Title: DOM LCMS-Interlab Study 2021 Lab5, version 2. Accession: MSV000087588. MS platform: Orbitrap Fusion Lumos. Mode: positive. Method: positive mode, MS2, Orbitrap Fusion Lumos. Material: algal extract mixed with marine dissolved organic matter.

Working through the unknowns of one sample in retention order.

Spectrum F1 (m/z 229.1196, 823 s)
229.120;44.2(C11H13N6+ (precursor)) 212.093;7.3(C11H10N5+) 206.103;7.9 202.109;4.3(C10H12N5+) 189.101;4.7 188.105;83.9(C10H12N4+•) 188.093;39.6(C9H10N5+) 187.098;34.4(C10H11N4+) 173.082;10.6(C9H9N4+) 171.066;4.3(C9H7N4+) 165.090;11.3 161.082;6.0(C8H9N4+) 148.087;4.3(C8H10N3+) 147.079;30.2(C8H9N3+•) 147.066;100.0(C7H7N4+) 146.071;6.7(C8H8N3+) 124.063;6.0 122.071;7.8(C6H8N3+) 120.055;8.3(C6H6N3+) 106.052;15.4(C6H6N2+•) 106.040;92.1(C5H4N3+) 81.044;5.8(C4H5N2+) 67.029;8.8(C3H3N2+) 65.026;13.1(C4H3N+•)
Annotation: Ion formula probably C11H13N6+. Confidence 0.57.

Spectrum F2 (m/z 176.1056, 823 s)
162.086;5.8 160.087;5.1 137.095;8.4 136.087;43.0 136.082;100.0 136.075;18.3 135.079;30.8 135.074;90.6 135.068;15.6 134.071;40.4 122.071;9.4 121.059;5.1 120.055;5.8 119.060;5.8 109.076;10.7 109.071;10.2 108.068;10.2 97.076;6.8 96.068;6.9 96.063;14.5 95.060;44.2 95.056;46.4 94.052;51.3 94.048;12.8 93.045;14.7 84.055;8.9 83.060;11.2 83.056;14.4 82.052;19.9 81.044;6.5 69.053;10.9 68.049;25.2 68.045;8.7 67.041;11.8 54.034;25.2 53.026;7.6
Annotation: Fragments with one fitting formula: 160.087 C9H10N3+, 136.087 C7H10N3+, 134.071 C7H8N3+, 122.071 C6H8N3+, 120.055 C6H6N3+, 119.060 C7H7N2+, 109.076 C6H9N2+, 68.049 C4H6N+, 54.034 C3H4N+. Formula: undetermined. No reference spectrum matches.

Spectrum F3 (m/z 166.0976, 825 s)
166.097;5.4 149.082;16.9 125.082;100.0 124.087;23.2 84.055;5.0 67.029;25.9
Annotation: Ion formula probably C8H12N3O+. The call may need more than this one scan. Much of the strong signal is not assigned to this ion.

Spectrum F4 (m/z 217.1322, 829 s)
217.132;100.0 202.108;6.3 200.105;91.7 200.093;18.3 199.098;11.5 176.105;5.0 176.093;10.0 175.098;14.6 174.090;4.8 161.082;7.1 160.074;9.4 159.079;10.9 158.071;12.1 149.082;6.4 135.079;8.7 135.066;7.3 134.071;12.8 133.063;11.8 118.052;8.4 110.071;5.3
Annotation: Neutral losses: NH3 to 200.105. Fragments with one fitting formula: 161.082 C8H9N4+, 158.071 C9H8N3+, 149.082 C7H9N4+. Formula: undetermined. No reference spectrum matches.

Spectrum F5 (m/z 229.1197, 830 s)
229.120;43.5(C11H13N6+ (precursor)) 212.093;5.3(C11H10N5+) 206.103;6.8 188.105;72.7(C10H12N4+•) 188.093;37.9(C9H10N5+) 187.098;39.1(C10H11N4+) 173.082;6.7(C9H9N4+) 171.067;4.2(C9H7N4+) 165.090;11.8 165.077;4.1 161.082;7.3(C8H9N4+) 149.082;5.7 147.079;28.5(C8H9N3+•) 147.066;100.0(C7H7N4+) 124.063;6.6 122.071;5.4(C6H8N3+) 120.055;4.9(C6H6N3+) 106.052;11.0(C6H6N2+•) 106.040;74.3(C5H4N3+) 81.045;4.4(C4H5N2+) 67.029;8.4(C3H3N2+) 65.026;15.1(C4H3N+•) 54.034;5.0(C3H4N+)
Annotation: Ion formula probably C11H13N6+. Confidence 0.57.

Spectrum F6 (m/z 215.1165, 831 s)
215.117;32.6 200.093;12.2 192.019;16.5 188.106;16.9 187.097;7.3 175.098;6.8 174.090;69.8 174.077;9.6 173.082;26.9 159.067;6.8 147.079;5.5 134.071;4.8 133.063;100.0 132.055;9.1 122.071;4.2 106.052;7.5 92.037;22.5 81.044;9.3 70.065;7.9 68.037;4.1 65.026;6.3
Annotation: Neutral losses: HCN to 188.106. Fragments with one fitting formula: 174.077 C8H8N5+, 173.082 C9H9N4+, 159.067 C8H7N4+, 81.044 C4H5N2+, 70.065 C4H8N+. Formula: undetermined. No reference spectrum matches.

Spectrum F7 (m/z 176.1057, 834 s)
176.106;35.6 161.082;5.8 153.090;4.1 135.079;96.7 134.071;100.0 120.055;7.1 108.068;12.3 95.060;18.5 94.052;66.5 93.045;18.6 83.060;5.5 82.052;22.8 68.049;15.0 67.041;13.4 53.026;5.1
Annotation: Fragments with one fitting formula: 161.082 C8H9N4+, 134.071 C7H8N3+, 120.055 C6H6N3+, 68.049 C4H6N+. Formula: undetermined. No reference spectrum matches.

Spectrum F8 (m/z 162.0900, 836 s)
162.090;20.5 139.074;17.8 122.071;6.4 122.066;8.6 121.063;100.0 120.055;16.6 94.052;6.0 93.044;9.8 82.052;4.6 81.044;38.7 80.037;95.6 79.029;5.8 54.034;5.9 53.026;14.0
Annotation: Fragments with one fitting formula: 122.071 C6H8N3+, 120.055 C6H6N3+, 93.044 C5H5N2+, 54.034 C3H4N+. Formula: undetermined. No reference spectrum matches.

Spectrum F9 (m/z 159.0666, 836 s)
159.066;61.9(C8H7N4+ (precursor)) 136.050;34.4 132.055;11.0(C7H6N3+) 118.040;33.7(C6H4N3+) 109.039;4.4 91.029;4.6(C5H3N2+) 77.013;16.9(C4HN2+) 67.029;12.9(C3H3N2+) 66.034;100.0(C4H4N+) 56.049;10.1
Annotation: Ion formula probably C8H7N4+. Confidence 0.66.

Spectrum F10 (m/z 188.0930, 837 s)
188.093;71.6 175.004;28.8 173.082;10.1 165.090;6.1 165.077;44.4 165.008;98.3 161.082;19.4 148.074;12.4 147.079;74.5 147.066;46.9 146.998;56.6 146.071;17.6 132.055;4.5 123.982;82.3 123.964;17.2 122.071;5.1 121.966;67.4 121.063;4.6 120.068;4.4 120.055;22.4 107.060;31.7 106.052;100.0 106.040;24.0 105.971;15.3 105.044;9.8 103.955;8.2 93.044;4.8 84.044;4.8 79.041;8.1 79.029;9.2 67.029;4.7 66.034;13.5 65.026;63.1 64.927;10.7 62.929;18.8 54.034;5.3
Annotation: Ion formula C9H10N5+; adduct and structure open. A better scan would help confirm this.

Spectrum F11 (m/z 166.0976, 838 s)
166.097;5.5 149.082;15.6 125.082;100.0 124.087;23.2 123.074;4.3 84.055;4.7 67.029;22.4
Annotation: Ion formula probably C8H12N3O+. The call may need more than this one scan. Much of the strong signal is not assigned to this ion.

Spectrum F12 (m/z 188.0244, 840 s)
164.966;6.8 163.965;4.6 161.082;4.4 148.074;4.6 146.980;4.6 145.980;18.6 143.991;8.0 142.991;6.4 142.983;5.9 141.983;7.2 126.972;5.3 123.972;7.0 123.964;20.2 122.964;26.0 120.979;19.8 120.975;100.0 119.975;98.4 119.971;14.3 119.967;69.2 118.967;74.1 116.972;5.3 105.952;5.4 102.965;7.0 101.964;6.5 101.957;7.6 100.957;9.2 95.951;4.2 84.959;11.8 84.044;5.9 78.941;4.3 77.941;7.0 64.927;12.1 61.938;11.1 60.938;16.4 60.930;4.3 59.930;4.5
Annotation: Likely inorganic or metal-containing ion. Confidence 0.80.

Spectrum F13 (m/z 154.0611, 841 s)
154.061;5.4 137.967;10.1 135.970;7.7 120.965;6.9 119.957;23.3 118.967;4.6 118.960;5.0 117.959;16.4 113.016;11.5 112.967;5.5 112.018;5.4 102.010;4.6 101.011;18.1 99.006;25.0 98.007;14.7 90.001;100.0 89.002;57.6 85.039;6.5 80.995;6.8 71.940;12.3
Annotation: Ion formula C6H8N3O2+; adduct and structure open. A better scan would help confirm this. Much of the strong signal is not assigned to this ion.

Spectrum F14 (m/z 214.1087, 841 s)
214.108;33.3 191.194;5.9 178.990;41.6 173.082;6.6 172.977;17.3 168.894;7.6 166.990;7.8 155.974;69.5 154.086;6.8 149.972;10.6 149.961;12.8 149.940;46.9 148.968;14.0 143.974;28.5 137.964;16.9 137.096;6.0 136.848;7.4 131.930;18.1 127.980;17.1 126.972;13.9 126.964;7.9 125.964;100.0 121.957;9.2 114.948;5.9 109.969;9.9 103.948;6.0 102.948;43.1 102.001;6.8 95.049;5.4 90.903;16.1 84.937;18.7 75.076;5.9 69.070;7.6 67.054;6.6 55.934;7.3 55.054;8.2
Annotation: Ion formula C11H12N5+; adduct and structure open. A better scan would help confirm this. Much of the strong signal is not assigned to this ion.

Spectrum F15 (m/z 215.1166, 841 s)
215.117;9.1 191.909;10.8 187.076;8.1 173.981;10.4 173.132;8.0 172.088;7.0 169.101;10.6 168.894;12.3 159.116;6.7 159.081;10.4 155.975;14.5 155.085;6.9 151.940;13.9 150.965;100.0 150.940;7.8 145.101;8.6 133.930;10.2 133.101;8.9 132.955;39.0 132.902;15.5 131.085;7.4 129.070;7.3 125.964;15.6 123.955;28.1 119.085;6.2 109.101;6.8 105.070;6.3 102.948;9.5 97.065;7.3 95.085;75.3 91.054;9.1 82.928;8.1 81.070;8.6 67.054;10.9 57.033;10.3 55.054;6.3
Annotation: Fragments with one fitting formula: 169.101 C13H13+, 159.116 C12H15+, 155.085 C12H11+, 145.101 C11H13+, 133.101 C10H13+, 131.085 C10H11+, 129.070 C10H9+, 119.085 C9H11+, 109.101 C8H13+, 105.070 C8H9+, 97.065 C6H9O+, 95.085 C7H11+, 91.054 C7H7+, 81.070 C6H9+, 67.054 C5H7+, 57.033 C3H5O+, 55.054 C4H7+. Formula: undetermined. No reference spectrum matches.
